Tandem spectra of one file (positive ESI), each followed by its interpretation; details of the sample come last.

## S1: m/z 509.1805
135.044, 11% (C8H7O2+)
137.060, 36% (C8H9O2+)
151.039, 100% (C8H7O3+)
165.055, 9% (C9H9O3+)
181.050, 16% (C9H9O4+)
189.055, 5% (C11H9O3+)
385.128, 31% (C21H21O7+)
403.139, 23% (C21H23O8+)
509.179, 13% (C28H29O9+ precursor)
Interpretation: Ion formula probably C28H29O9+. Confidence 0.83. RT 283 s.

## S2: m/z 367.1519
67.055, 3% (C5H7+)
81.070, 3% (C6H9+)
93.070, 3% (C7H9+)
95.086, 4% (C7H11+)
105.070, 4% (C8H9+)
107.086, 7% (C8H11+)
109.101, 3% (C8H13+)
119.086, 3% (C9H11+)
121.101, 4%
131.086, 4%
133.101, 3%
137.060, 16% (C8H9O2+)
145.101, 3%
151.039, 7% (C8H7O3+)
163.075, 3% (C10H11O2+)
242.093, 7% (C15H14O3+•)
243.102, 3% (C15H15O3+)
265.158, 5% (C19H21O+)
304.199, 4%
321.111, 3%
349.141, 6% (C20H22NaO4+ (loss of H2O))
367.152, 100% (C20H24NaO5+ precursor)
Interpretation: Ion formula probably C20H24NaO5+. Confidence 0.80. RT 297 s.

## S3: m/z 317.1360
81.070, 7% (C6H9+)
93.070, 5% (C7H9+)
95.085, 8% (C7H11+)
107.085, 8% (C8H11+)
109.101, 7% (C8H13+)
119.085, 5% (C9H11+)
121.101, 8%
123.117, 6% (C9H15+)
133.101, 7%
145.101, 6%
147.117, 7%
149.096, 11% (C10H13O+)
159.117, 6%
173.133, 5% (C13H17+)
175.075, 10% (C11H11O2+)
179.068, 59% (C8H12NaO3+)
197.132, 6% (C15H17+)
243.210, 6%
253.195, 14%
271.205, 34%
299.200, 17%
317.136, 100% (C16H22NaO5+ precursor)
Interpretation: Ion formula probably C16H22NaO5+. Confidence 0.61. RT 318 s.

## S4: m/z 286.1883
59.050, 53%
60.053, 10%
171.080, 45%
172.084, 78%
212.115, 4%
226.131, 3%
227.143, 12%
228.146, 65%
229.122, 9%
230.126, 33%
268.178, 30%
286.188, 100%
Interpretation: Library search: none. Formula: undetermined. Mass differences fit H2O to 268.178, C4H8 to 230.126. Fragments with one fitting formula: 59.050 C3H7O+. RT 320 s.

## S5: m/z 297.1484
81.070, 32% (C6H9+)
95.085, 8% (C7H11+)
125.060, 13% (C7H9O2+)
131.085, 8%
145.101, 24%
157.101, 9% (C12H13+)
177.091, 35% (C11H13O2+)
181.101, 19% (C14H13+)
187.111, 8% (C13H15O+)
189.091, 11% (C12H13O2+)
195.117, 35% (C15H15+)
197.132, 8% (C15H17+)
209.096, 43% (C15H13O+ (loss of C4H8O2))
209.132, 35% (C16H17+ (loss of C3H4O3))
213.127, 50% (C15H17O+ (loss of C4H4O2))
223.148, 9% (C17H19+ (loss of C2H2O3))
227.143, 12% (C16H19O+ (loss of C3H2O2))
251.143, 32% (C18H19O+ (loss of CH2O2))
251.179, 100%
269.190, 97%
279.138, 13% (C19H19O2+ (loss of H2O))
297.147, 57% (C19H21O3+ precursor)
Interpretation: Ion formula probably C19H21O3+. Confidence 0.65. RT 326 s.

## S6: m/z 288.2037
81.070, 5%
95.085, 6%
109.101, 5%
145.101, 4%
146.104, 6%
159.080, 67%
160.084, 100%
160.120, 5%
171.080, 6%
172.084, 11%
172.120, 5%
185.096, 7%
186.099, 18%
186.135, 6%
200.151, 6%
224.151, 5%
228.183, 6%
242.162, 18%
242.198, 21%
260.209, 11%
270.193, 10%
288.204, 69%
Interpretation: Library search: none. Formula: undetermined. Mass differences fit H2O to 270.193, CO to 260.209, CH2O2 to 242.198, C2H6O to 242.162. Fragments with one fitting formula: 109.101 C8H13+, 95.085 C7H11+. RT 328 s.

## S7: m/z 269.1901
85.065, 25% (C5H9O+)
95.085, 7% (C7H11+)
159.117, 6%
171.080, 19% (C12H11O+ (loss of C7H14))
171.117, 7% (C13H15+ (loss of C6H10O))
181.101, 6% (C14H13+ (loss of C5H12O))
185.096, 9% (C13H13O+ (loss of C6H12))
185.132, 6% (C14H17+ (loss of C5H8O))
187.075, 18%
187.111, 9% (C13H15O+ (loss of C6H10))
195.117, 8% (C15H15+ (loss of C4H10O))
199.075, 13%
199.111, 10% (C14H15O+ (loss of C5H10))
209.132, 11% (C16H17+ (loss of C3H8O))
211.148, 7% (C16H19+ (loss of C3H6O))
213.091, 29%
213.127, 44% (C15H17O+ (loss of C4H8))
225.128, 6% (C16H17O+ (loss of C3H8))
227.106, 20%
227.143, 28% (C16H19O+ (loss of C3H6))
251.179, 9% (C19H23+ (loss of H2O))
269.189, 100% (C19H25O+ precursor)
Interpretation: Ion formula probably C19H25O+. Confidence 0.88. RT 336 s.

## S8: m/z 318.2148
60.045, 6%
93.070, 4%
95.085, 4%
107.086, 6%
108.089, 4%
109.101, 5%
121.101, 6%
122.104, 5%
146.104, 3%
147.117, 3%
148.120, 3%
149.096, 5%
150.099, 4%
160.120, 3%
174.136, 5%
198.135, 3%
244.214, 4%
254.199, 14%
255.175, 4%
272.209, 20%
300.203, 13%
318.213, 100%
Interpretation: Ion formula C20H29O3+; adduct and structure open. What was isolated is the M+1 isotope of that ion. RT 342 s.

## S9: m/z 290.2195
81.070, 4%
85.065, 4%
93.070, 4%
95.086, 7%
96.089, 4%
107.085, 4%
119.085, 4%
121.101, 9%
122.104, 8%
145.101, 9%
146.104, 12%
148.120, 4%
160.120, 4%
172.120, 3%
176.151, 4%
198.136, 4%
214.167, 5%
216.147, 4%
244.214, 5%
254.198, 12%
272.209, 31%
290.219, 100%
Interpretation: Ion formula C19H29O2+; adduct and structure open. What was isolated is the M+1 isotope of that ion. RT 346 s.

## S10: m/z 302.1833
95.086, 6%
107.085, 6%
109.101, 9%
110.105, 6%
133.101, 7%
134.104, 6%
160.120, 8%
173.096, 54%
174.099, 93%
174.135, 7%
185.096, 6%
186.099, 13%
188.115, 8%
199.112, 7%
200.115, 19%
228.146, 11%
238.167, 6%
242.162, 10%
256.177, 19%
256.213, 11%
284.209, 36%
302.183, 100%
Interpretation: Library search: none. Formula: undetermined. Mass differences fit CH2O2 to 256.177, C2H4O2 to 242.162. Fragments with one fitting formula: 174.135 C6H16N5O+, 109.101 C8H13+, 107.085 C8H11+, 95.086 C7H11+. RT 347 s.

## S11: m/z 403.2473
81.070, 10% (C6H9+)
93.070, 13% (C7H9+)
95.085, 13% (C7H11+)
105.070, 18% (C8H9+)
107.085, 8% (C8H11+)
109.065, 7% (C7H9O+)
109.101, 9% (C8H13+)
119.086, 23% (C9H11+)
133.101, 15%
145.101, 8%
147.080, 13% (C10H11O+)
147.117, 15%
161.096, 7% (C11H13O+)
161.132, 64% (C12H17+)
163.112, 9% (C11H15O+)
171.117, 15% (C13H15+)
173.132, 8% (C13H17+)
189.127, 100% (C13H17O+)
203.143, 7% (C14H19O+)
257.226, 11% (C19H29+)
285.221, 33% (C20H29O+)
403.247, 49% (C24H35O5+ precursor)
Interpretation: Likely formula C24H34O5 ([M+H]+, ion C24H35O5+). Class: Prenol lipids. Confidence 0.81. RT 369 s.

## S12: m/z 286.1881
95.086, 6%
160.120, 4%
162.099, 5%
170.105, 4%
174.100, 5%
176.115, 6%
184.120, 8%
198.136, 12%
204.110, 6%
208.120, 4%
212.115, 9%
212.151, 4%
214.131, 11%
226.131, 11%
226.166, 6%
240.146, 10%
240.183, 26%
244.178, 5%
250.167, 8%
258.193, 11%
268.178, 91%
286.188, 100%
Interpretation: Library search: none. Formula: undetermined. Mass differences fit H2O to 268.178, CO to 258.193, CH2O2 to 240.183, C2H6O to 240.146. Fragments with one fitting formula: 95.086 C7H11+. RT 373 s.

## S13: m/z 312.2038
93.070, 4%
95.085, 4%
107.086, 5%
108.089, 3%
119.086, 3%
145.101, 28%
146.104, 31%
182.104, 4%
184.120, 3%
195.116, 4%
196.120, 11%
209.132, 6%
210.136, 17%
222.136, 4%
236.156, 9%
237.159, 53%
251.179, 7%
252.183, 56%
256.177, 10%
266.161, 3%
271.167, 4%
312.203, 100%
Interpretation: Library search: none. Formula: undetermined. Mass differences fit C2H4O2 to 252.183. Fragments with one fitting formula: 119.086 C9H11+, 107.086 C8H11+, 95.085 C7H11+, 93.070 C7H9+. RT 375 s.

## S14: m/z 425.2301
69.070, 6% (C5H9+)
81.070, 12% (C6H9+)
83.086, 6% (C6H11+)
93.070, 7% (C7H9+)
95.086, 10% (C7H11+)
107.086, 7% (C8H11+)
109.101, 10% (C8H13+)
111.080, 4% (C7H11O+)
119.086, 5% (C9H11+)
121.101, 7%
123.117, 9% (C9H15+)
131.085, 4%
133.101, 9%
137.060, 5% (C8H9O2+)
141.016, 7% (C4H6NaO4+)
145.101, 4%
147.117, 6%
155.085, 5% (C12H11+)
159.117, 4%
173.132, 5% (C13H17+)
407.219, 79% (C24H32NaO4+ (loss of H2O))
425.229, 100% (C24H34NaO5+ precursor)
Interpretation: Ion formula probably C24H34NaO5+. Confidence 0.61. RT 379 s.

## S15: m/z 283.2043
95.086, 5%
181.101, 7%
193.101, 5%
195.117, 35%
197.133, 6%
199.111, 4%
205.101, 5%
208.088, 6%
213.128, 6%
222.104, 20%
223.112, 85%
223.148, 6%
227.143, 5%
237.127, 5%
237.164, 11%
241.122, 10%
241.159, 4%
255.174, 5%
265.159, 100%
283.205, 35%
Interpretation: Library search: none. Formula: undetermined. Mass differences fit C2H6O to 237.164. Fragments with one fitting formula: 95.086 C7H11+. RT 385 s.

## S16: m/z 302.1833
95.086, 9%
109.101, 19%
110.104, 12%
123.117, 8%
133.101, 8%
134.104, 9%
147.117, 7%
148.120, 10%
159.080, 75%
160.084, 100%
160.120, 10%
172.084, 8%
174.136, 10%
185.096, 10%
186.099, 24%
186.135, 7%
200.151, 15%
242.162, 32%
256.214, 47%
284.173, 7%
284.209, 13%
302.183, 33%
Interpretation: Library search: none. Formula: undetermined. Mass differences fit C2H4O2 to 242.162. Fragments with one fitting formula: 123.117 C9H15+, 109.101 C8H13+, 95.086 C7H11+. RT 386 s.

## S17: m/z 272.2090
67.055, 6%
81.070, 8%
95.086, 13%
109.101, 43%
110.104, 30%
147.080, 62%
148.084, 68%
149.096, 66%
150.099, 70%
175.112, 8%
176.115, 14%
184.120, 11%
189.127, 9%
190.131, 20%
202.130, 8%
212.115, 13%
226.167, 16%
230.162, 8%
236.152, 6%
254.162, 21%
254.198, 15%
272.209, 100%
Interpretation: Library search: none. Formula: undetermined. Mass differences fit H2O to 254.198, C3H6 to 230.162, C2H6O to 226.167. Fragments with one fitting formula: 109.101 C8H13+, 95.086 C7H11+, 81.070 C6H9+, 67.055 C5H7+. RT 396 s.

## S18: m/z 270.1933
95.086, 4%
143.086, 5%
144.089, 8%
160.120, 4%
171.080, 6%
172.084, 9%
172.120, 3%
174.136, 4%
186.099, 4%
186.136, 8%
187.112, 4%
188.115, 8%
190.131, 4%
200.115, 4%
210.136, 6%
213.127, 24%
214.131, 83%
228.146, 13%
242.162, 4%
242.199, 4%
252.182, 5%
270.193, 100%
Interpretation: Ion formula probably C19H25O+. What was isolated is the M+1 isotope of that ion. RT 397 s.

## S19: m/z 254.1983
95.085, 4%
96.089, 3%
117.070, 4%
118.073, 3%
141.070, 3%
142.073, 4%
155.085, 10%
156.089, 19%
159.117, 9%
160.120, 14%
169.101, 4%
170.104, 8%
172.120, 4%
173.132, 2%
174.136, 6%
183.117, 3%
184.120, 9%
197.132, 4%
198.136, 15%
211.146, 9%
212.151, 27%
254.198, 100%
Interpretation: Ion formula C19H25+; adduct and structure open. What was isolated is the M+1 isotope of that ion. RT 398 s.

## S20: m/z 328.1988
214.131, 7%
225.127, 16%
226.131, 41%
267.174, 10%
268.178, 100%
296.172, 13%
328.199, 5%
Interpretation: Ion formula C21H27O3+; adduct and structure open. What was isolated is the M+1 isotope of that ion. RT 399 s.

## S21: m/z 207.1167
57.070, 15% (C4H9+)
79.054, 4% (C6H7+)
81.070, 8% (C6H9+)
85.065, 17%
93.070, 4% (C7H9+)
95.086, 7%
105.070, 11% (C8H9+)
107.086, 19% (C8H11+)
109.101, 5%
119.086, 11% (C9H11+ (loss of C7H4))
121.101, 4%
133.101, 11%
147.080, 4%
147.117, 30%
151.111, 8%
161.133, 22%
179.086, 5% (C14H11+ (loss of C2H4))
189.091, 4%
189.127, 6%
189.164, 12%
192.093, 57% (C15H12+•)
207.117, 100% (C16H15+ precursor)
Interpretation: Ion formula probably C16H15+. Confidence 0.85. RT 412 s.

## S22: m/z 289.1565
81.070, 63% (C6H9+)
93.070, 56% (C7H9+)
95.085, 90% (C7H11+)
105.070, 48% (C8H9+)
107.085, 65% (C8H11+)
109.101, 79% (C8H13+)
119.085, 48% (C9H11+)
121.101, 88%
123.117, 60% (C9H15+)
133.101, 60%
135.117, 63% (C10H15+)
145.101, 37%
147.117, 71%
149.133, 40% (C11H17+)
159.117, 50%
161.060, 67%
161.132, 51% (C12H17+)
173.133, 55% (C13H17+)
187.148, 43% (C14H19+)
243.174, 45%
243.211, 100%
271.205, 84%
Interpretation: Ion formula probably C16H26KO2+. Another ion of the same compound would help confirm this. Confidence 0.55. RT 415 s.

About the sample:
Source given for the study: environmental samples
Acquired on: Q Exactive
Study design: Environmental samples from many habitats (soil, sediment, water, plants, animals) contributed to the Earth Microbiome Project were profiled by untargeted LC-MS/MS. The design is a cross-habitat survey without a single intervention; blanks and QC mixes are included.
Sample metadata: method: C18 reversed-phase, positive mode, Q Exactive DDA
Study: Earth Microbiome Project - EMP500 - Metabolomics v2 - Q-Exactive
